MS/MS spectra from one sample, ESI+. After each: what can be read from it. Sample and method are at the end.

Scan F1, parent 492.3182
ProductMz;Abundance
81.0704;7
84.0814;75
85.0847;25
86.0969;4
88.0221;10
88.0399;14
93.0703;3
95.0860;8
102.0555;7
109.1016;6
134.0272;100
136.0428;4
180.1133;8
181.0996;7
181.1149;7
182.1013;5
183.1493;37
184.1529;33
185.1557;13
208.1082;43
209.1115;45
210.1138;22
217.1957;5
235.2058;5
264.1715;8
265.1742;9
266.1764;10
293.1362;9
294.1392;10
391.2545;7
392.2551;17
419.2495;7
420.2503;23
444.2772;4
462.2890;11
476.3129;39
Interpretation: Small ions: 109.1016 C8H13+, 102.0555 C4H8NO2+, 95.0860 C7H11+, 88.0399 C3H6NO2+, 84.0814 C5H10N+, 81.0704 C6H9+. Possible markers: 84.0814 (lysine or pipecolate immonium). No confident formula. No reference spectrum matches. Retention 584 s.

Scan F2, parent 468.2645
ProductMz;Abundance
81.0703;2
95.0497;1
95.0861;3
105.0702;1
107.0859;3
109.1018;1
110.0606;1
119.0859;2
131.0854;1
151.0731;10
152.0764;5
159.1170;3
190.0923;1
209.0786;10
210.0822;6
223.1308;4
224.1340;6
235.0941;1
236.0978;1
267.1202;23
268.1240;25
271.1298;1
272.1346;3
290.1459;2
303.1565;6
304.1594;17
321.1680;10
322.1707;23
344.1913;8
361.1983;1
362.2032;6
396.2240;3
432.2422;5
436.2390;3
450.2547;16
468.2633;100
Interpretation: Neutral losses: H2O to 450.2547, CH4O to 436.2390. Small ions: 159.1170 C12H15+, 131.0854 C10H11+, 119.0859 C9H11+, 109.1018 C8H13+, 107.0859 C8H11+, 105.0702 C8H9+, 95.0861 C7H11+, 81.0703 C6H9+. No confident formula. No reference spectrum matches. Retention 586 s.

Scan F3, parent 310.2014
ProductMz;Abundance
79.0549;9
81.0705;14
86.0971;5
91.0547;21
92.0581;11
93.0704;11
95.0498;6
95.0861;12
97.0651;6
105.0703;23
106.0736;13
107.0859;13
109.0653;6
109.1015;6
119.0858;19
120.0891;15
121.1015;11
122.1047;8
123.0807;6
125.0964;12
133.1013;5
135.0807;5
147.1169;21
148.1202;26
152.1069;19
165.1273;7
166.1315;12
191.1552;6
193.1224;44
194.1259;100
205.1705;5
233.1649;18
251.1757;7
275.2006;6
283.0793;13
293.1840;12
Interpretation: Best ion formula, uncertain: C17H28NO4+. This scan alone may not settle the call. Retention 586 s.
Assigned peaks: 79.0549 = C6H7+; 81.0705 = C6H9+; 86.0971 = C5H12N+; 91.0547 = C7H7+; 93.0704 = C7H9+; 95.0498 = C6H7O+; 95.0861 = C7H11+; 97.0651 = C6H9O+; 105.0703 = C8H9+; 107.0859 = C8H11+; 109.0653 = C7H9O+; 109.1015 = C8H13+; 119.0858 = C9H11+; 121.1015 = C9H13+; 123.0807 = C8H11O+; 125.0964 = C8H13O+; 133.1013 = C10H13+; 135.0807 = C9H11O+; 147.1169 = C11H15+; 152.1069 = C9H14NO+; 165.1273 = C11H17O+; 193.1224 = C12H17O2+

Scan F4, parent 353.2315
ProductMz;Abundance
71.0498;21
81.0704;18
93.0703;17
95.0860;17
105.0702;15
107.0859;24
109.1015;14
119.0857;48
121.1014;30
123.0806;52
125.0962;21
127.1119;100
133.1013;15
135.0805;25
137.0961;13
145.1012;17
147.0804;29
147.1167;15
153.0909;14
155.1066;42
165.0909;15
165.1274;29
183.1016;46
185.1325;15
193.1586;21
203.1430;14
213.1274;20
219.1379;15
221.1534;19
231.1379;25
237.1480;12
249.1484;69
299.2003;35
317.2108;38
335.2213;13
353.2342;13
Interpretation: Ion C20H33O5+, likely [M+H]+ of C20H32O5; structure open. Retention 587 s.
Assigned peaks: 71.0498 = C4H7O+; 81.0704 = C6H9+; 93.0703 = C7H9+; 95.0860 = C7H11+; 105.0702 = C8H9+; 107.0859 = C8H11+; 109.1015 = C8H13+; 119.0857 = C9H11+; 121.1014 = C9H13+; 123.0806 = C8H11O+; 125.0962 = C8H13O+; 127.1119 = C8H15O+; 133.1013 = C10H13+; 135.0805 = C9H11O+; 137.0961 = C9H13O+; 145.1012 = C11H13+; 147.0804 = C10H11O+; 147.1167 = C11H15+; 153.0909 = C9H13O2+; 155.1066 = C9H15O2+; 165.0909 = C10H13O2+; 165.1274 = C11H17O+; 183.1016 = C10H15O3+; 185.1325 = C14H17+; 193.1586 = C13H21O+; 203.1430 = C14H19O+; 219.1379 = C14H19O2+; 221.1534 = C14H21O2+; 237.1480 = C14H21O3+; 249.1484 = C15H21O3+; 299.2003 = C20H27O2+ (loss of 3 H2O); 317.2108 = C20H29O3+ (loss of 2 H2O); 335.2213 = C20H31O4+ (loss of H2O); 353.2342 = precursor

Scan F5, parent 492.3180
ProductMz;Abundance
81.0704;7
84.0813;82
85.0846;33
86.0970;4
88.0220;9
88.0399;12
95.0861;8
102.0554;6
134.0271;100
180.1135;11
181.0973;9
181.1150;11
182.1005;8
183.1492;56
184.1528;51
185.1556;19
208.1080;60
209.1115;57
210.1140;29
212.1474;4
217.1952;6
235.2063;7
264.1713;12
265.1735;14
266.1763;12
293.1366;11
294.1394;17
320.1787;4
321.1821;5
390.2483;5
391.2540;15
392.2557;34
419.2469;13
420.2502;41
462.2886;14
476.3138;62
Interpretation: Small ions: 102.0554 C4H8NO2+, 95.0861 C7H11+, 88.0399 C3H6NO2+, 84.0813 C5H10N+, 81.0704 C6H9+. Possible markers: 84.0813 (lysine or pipecolate immonium). No confident formula. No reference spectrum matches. Retention 587 s.

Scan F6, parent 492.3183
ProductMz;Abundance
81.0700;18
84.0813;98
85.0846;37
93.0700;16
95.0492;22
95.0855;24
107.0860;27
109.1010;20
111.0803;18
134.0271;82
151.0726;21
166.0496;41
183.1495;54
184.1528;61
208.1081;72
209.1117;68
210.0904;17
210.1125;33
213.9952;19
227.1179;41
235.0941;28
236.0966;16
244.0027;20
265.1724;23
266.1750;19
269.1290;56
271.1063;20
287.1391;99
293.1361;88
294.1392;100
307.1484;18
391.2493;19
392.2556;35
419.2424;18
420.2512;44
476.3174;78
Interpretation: Small ions: 111.0803 C7H11O+, 109.1010 C8H13+, 107.0860 C8H11+, 95.0855 C7H11+, 95.0492 C6H7O+, 93.0700 C7H9+, 84.0813 C5H10N+, 81.0700 C6H9+. Possible markers: 84.0813 (lysine or pipecolate immonium). No confident formula. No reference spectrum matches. Retention 590 s.

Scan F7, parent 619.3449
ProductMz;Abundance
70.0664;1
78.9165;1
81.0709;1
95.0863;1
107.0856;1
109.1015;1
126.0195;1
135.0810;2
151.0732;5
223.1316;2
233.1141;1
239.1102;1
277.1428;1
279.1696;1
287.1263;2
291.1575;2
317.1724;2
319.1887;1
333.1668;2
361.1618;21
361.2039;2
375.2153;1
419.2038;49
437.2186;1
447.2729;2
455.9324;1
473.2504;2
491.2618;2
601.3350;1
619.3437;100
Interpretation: Ion C32H52NaO10+, likely [M+Na]+ of C32H52O10; structure open. Retention 594 s.
Assigned peaks: 151.0732 = C7H12NaO2+; 223.1316 = C11H20NaO3+; 287.1263 = C15H20NaO4+; 317.1724 = C17H26NaO4+; 333.1668 = C17H26NaO5+; 361.1618 = C18H26NaO6+; 419.2038 = C21H32NaO7+; 473.2504 = C25H38NaO7+; 491.2618 = C25H40NaO8+; 619.3437 = precursor

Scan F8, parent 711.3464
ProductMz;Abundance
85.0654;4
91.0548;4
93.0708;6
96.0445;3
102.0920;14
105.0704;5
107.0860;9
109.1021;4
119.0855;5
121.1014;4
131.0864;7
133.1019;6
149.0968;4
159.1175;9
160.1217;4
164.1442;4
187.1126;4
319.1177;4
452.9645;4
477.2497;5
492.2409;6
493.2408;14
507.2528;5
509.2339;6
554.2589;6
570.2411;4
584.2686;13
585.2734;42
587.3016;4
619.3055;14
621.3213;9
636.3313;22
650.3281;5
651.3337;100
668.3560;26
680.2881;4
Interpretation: Small ions: 159.1175 C12H15+, 119.0855 C9H11+, 107.0860 C8H11+, 102.0920 C5H12NO+. No confident formula. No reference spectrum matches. Retention 599 s.

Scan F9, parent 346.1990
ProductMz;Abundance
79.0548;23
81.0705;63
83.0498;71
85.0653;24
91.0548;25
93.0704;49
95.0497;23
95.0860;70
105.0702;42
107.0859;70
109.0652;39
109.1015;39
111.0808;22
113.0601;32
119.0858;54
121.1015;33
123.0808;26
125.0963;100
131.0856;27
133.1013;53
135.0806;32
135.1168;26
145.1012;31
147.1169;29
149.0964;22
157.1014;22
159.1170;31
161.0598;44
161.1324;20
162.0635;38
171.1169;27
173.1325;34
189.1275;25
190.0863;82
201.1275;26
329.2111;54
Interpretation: Small ions: 173.1325 C13H17+, 161.1324 C12H17+, 159.1170 C12H15+, 149.0964 C10H13O+, 147.1169 C11H15+, 145.1012 C11H13+, 135.1168 C10H15+, 135.0806 C9H11O+, 133.1013 C10H13+, 131.0856 C10H11+, 125.0963 C8H13O+, 123.0808 C8H11O+, 121.1015 C9H13+, 119.0858 C9H11+, 113.0601 C6H9O2+, 111.0808 C7H11O+, 109.1015 C8H13+, 109.0652 C7H9O+, 107.0859 C8H11+, 105.0702 C8H9+, 95.0860 C7H11+, 95.0497 C6H7O+, 93.0704 C7H9+, 91.0548 C7H7+, 85.0653 C5H9O+, 79.0548 C6H7+. Possible markers: 91.0548 (benzyl or tropylium). No confident formula. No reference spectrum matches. Retention 604 s.

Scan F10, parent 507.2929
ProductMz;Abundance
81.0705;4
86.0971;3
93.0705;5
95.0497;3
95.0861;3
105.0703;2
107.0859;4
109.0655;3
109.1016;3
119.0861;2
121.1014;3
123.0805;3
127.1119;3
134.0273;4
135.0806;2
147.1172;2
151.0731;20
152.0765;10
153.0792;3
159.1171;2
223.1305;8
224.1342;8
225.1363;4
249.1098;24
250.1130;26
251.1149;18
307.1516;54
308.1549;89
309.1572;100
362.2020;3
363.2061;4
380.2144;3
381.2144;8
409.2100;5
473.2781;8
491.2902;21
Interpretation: The ion is C26H44NaO8+. This scan alone may not settle the call. Retention 606 s.

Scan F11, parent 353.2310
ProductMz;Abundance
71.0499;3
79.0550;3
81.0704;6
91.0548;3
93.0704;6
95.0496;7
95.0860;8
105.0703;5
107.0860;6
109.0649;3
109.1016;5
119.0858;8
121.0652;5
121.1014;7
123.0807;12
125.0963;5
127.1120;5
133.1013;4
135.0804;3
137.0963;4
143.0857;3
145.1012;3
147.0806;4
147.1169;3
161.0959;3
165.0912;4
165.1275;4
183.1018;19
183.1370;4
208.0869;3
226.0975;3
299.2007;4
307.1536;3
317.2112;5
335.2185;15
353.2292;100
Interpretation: Neutral losses: 2 H2O to 317.2112, 3 H2O to 299.2007. Small ions: 165.1275 C11H17O+, 165.0912 C10H13O2+, 161.0959 C11H13O+, 147.1169 C11H15+, 145.1012 C11H13+, 143.0857 C11H11+, 137.0963 C9H13O+, 135.0804 C9H11O+, 133.1013 C10H13+, 127.1120 C8H15O+, 125.0963 C8H13O+, 123.0807 C8H11O+, 121.1014 C9H13+, 121.0652 C8H9O+, 119.0858 C9H11+, 109.1016 C8H13+, 109.0649 C7H9O+, 107.0860 C8H11+, 105.0703 C8H9+, 95.0860 C7H11+, 95.0496 C6H7O+, 93.0704 C7H9+, 91.0548 C7H7+, 81.0704 C6H9+. No confident formula. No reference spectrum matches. Retention 611 s.

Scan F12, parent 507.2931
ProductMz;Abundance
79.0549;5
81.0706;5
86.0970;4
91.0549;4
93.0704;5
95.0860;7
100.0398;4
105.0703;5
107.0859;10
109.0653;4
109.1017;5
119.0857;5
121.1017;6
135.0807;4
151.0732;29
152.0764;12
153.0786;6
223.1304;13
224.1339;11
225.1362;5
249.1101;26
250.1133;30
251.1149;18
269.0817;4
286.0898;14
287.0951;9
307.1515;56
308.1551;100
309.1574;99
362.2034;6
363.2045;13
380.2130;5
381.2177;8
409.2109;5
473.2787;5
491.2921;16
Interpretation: The ion is C26H44NaO8+. This scan alone may not settle the call. Retention 613 s.

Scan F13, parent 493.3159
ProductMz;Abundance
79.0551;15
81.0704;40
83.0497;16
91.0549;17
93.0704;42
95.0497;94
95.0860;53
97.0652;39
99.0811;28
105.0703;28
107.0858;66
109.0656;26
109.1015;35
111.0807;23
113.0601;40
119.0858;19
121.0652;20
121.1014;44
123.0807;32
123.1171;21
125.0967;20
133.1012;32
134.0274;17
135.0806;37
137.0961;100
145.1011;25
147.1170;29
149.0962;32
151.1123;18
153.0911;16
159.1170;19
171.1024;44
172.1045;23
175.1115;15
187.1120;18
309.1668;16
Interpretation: The ion is C28H45O7+. This scan alone may not settle the call. Retention 614 s.
Assigned peaks: 79.0551 = C6H7+; 81.0704 = C6H9+; 83.0497 = C5H7O+; 91.0549 = C7H7+; 93.0704 = C7H9+; 95.0497 = C6H7O+; 95.0860 = C7H11+; 97.0652 = C6H9O+; 99.0811 = C6H11O+; 105.0703 = C8H9+; 107.0858 = C8H11+; 109.0656 = C7H9O+; 109.1015 = C8H13+; 111.0807 = C7H11O+; 113.0601 = C6H9O2+; 119.0858 = C9H11+; 121.0652 = C8H9O+; 121.1014 = C9H13+; 123.0807 = C8H11O+; 123.1171 = C9H15+; 125.0967 = C8H13O+; 133.1012 = C10H13+; 135.0806 = C9H11O+; 137.0961 = C9H13O+; 145.1011 = C11H13+; 147.1170 = C11H15+; 149.0962 = C10H13O+; 151.1123 = C10H15O+; 153.0911 = C9H13O2+; 159.1170 = C12H15+; 171.1024 = C9H15O3+; 175.1115 = C12H15O+; 187.1120 = C13H15O+

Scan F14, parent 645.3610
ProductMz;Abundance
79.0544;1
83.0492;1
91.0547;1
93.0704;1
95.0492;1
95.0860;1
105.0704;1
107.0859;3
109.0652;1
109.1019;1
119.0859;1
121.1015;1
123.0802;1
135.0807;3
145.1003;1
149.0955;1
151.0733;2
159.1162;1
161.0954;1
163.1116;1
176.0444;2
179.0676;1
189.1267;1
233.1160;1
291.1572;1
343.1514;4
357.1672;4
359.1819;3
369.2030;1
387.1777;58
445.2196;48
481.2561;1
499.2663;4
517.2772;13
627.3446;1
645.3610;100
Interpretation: Best ion formula, uncertain: C34H54NaO10+. This ion alone may not settle the call. Retention 621 s.
Assigned peaks: 107.0859 = C8H11+; 135.0807 = C9H11O+; 343.1514 = C18H24NaO5+; 357.1672 = C19H26NaO5+; 387.1777 = C20H28NaO6+; 445.2196 = C23H34NaO7+; 499.2663 = C27H40NaO7+; 517.2772 = C27H42NaO8+; 645.3610 = precursor

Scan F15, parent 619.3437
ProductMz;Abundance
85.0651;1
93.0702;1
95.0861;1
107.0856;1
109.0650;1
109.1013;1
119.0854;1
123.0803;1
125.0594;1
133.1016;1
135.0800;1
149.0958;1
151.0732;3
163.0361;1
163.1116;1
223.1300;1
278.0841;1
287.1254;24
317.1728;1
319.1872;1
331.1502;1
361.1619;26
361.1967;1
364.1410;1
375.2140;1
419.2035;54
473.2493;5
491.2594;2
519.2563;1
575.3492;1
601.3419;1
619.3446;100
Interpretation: Ion C32H52NaO10+, likely [M+Na]+ of C32H52O10; structure open. Retention 622 s.

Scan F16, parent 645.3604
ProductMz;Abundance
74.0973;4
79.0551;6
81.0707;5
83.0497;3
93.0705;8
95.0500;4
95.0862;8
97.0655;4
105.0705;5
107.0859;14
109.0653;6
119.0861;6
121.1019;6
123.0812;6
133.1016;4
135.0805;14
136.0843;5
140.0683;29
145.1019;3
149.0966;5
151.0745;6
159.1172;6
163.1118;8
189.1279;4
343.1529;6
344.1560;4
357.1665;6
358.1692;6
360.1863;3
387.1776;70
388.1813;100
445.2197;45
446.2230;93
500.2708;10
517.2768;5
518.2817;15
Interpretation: Small ions: 163.1118 C11H15O+, 159.1172 C12H15+, 149.0966 C10H13O+, 135.0805 C9H11O+, 119.0861 C9H11+, 109.0653 C7H9O+, 107.0859 C8H11+, 105.0705 C8H9+, 93.0705 C7H9+. No confident formula. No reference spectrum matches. Retention 622 s.

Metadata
Species: Streptomyces scabies
Instrument: Q Exactive
Medium: YMS
Genotype: wild type
Extract: methanol
Title: Comparative genomics metabolomics analysis of Streptomyces species
